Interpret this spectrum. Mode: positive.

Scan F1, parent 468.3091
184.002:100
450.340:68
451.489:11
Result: Best ion formula, uncertain: C22H47NO7P+. Observed at 12.7 min.

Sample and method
Sample origin: Homo sapiens
Mass spectrometer: LTQ Orbitrap Velos
Study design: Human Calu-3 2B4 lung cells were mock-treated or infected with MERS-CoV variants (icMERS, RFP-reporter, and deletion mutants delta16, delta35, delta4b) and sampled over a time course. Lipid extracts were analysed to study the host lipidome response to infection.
Run details: treatment: MERS-CoV delta4b mutant infection; time: 0 hours; material: Calu-3 2B4 cells; method: lipidomics, positive mode
Study: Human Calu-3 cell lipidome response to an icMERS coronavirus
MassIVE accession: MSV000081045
